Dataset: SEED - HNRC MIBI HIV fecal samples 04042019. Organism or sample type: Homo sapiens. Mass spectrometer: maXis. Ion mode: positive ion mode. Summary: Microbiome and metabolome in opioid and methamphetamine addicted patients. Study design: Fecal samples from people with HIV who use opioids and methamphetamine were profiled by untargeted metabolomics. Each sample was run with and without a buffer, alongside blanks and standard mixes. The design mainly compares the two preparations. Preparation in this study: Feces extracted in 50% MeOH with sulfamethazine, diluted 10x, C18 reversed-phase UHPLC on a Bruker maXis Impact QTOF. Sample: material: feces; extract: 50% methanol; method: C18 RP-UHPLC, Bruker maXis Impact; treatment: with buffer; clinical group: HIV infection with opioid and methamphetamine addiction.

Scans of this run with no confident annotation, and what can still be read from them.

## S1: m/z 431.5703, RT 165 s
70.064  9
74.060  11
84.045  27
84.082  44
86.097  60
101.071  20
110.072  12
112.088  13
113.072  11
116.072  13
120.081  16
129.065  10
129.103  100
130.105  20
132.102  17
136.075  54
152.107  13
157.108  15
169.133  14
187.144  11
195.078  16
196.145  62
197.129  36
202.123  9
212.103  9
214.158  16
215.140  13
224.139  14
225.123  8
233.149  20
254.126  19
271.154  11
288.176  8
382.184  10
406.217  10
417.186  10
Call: Small ions: 120.081 C8H10N+, 101.071 C4H9N2O+, 86.097 C5H12N+, 84.082 C5H10N+, 84.045 C4H6NO+, 74.060 C3H8NO+. Often a marker: 120.081 (phenylalanine immonium), 86.097 (leucine or isoleucine immonium), 84.082 (lysine or pipecolate immonium); isomers are possible.

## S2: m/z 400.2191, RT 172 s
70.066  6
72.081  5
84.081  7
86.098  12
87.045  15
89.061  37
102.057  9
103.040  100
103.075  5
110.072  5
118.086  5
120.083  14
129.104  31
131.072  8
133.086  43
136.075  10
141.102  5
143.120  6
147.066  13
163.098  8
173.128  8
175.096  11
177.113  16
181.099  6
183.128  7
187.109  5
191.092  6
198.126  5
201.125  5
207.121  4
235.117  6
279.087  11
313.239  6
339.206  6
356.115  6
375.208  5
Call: Small ions: 110.072 C5H8N3+, 103.040 C4H7O3+, 84.081 C5H10N+.

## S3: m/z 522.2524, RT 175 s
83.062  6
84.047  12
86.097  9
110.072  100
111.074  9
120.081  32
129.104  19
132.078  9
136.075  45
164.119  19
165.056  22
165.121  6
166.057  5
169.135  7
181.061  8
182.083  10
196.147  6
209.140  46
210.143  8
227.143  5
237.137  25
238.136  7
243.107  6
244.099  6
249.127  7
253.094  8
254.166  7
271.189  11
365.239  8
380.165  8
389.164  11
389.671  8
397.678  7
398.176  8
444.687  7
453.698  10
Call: Small ions: 169.135 C9H17N2O+, 164.119 C9H14N3+, 120.081 C8H10N+, 86.097 C5H12N+. Often a marker: 120.081 (phenylalanine immonium); isomers are possible.

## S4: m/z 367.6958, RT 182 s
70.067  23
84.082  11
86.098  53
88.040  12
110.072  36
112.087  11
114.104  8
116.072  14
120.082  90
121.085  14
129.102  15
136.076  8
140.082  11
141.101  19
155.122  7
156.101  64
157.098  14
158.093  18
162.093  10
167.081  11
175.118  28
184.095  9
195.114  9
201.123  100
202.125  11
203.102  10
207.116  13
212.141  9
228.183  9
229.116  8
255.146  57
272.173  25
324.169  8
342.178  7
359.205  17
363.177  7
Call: Small ions: 140.082 C6H10N3O+, 136.076 C8H10NO+, 120.082 C8H10N+, 116.072 C5H10NO2+, 112.087 C5H10N3+, 88.040 C3H6NO2+. Often a marker: 120.082 (phenylalanine immonium); isomers are possible.

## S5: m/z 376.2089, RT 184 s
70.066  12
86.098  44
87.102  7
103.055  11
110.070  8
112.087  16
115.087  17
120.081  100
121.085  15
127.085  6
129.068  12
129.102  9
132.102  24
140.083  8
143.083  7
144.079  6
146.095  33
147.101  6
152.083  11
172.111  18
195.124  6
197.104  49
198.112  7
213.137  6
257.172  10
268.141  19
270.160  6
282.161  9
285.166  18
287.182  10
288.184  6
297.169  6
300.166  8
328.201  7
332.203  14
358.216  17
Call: Small ions: 120.081 C8H10N+, 115.087 C5H11N2O+, 103.055 C8H7+. Often a marker: 120.081 (phenylalanine immonium); isomers are possible.

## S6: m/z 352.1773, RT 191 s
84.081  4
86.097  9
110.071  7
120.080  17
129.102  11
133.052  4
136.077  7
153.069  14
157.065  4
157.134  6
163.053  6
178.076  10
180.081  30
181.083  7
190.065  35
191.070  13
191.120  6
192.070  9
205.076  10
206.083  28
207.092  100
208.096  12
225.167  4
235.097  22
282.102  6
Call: Tentatively CC(C)C(NCc1ccc(-c2ccccc2-c2nn[nH]n2)cc1)C(=O)O (C19H21N5O2, [M+H]+). Estimated probability 0.59.
Fragment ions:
  207.092 C14H11N2+
  205.076 C14H9N2+
  190.065 C14H8N+
  180.081 C13H10N+
  157.065 C11H9O+
  136.077 C8H10NO+
  133.052 C6H5N4+
  129.102 C6H13N2O+
  120.080 C8H10N+
  110.071 C5H8N3+
  86.097 C5H12N+
Possible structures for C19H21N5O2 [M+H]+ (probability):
  CC(C)C(NCc1ccc(-c2ccccc2-c2nn[nH]n2)cc1)C(=O)O 59%
  none of these 41%

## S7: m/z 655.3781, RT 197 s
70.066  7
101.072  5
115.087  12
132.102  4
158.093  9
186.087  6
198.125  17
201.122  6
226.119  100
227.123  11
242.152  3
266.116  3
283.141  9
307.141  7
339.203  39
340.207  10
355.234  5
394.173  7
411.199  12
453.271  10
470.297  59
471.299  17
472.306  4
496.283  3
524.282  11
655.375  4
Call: Small ions: 115.087 C5H11N2O+, 101.072 C4H9N2O+, 70.066 C4H8N+.

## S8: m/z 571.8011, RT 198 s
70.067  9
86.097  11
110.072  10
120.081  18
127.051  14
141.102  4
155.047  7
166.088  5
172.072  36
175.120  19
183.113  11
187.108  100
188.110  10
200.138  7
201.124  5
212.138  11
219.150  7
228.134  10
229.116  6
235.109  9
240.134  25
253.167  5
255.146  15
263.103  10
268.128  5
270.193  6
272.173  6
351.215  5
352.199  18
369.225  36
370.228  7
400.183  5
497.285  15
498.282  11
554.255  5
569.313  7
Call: Small ions: 172.072 C6H10N3O3+, 120.081 C8H10N+, 86.097 C5H12N+. Often a marker: 120.081 (phenylalanine immonium); isomers are possible.

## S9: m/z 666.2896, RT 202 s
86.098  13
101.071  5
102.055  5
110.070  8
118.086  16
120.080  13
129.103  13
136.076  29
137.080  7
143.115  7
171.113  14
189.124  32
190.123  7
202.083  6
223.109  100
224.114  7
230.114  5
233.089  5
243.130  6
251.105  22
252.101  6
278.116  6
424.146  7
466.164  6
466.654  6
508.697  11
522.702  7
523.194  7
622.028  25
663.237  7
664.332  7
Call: Small ions: 129.103 C6H13N2O+, 118.086 C5H12NO2+, 102.055 C4H8NO2+, 101.071 C4H9N2O+.

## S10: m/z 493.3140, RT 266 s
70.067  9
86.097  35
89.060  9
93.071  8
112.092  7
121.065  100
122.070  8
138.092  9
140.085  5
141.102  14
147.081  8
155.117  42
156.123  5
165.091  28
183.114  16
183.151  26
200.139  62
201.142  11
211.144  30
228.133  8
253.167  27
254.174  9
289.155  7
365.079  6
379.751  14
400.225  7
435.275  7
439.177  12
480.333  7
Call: Small ions: 138.092 C8H12NO+, 121.065 C8H9O+, 89.060 C4H9O2+, 86.097 C5H12N+. Often a marker: 86.097 (leucine or isoleucine immonium); isomers are possible.

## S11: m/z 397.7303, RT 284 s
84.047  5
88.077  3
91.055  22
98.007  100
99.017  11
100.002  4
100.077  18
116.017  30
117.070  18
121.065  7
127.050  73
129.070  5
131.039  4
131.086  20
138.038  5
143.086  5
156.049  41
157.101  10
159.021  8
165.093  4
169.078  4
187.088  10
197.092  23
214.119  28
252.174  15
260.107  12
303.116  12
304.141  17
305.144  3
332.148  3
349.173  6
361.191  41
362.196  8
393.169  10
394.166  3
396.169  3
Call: Small ions: 157.101 C12H13+, 143.086 C11H11+, 131.086 C10H11+, 129.070 C10H9+, 127.050 C5H7N2O2+, 121.065 C8H9O+, 117.070 C9H9+, 91.055 C7H7+. Often a marker: 91.055 (benzyl or tropylium); isomers are possible.

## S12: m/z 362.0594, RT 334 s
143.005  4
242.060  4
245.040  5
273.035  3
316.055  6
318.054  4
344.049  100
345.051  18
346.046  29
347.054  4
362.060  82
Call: Mass differences fit H2O to 344.049. Candidate ion formulas, none certain: C13H11F3N3O6+, score 0.42.

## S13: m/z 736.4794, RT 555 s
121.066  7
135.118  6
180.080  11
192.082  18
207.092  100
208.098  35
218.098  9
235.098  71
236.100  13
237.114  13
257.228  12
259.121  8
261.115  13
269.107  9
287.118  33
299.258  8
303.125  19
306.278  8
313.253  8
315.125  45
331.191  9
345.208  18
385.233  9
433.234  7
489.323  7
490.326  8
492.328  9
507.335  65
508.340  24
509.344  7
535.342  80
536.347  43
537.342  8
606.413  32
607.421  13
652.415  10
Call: Small ions: 135.118 C10H15+, 121.066 C8H9O+.

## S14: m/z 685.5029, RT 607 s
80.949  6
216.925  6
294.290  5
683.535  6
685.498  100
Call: Likely inorganic or metal-containing ion. Estimated probability 0.65.
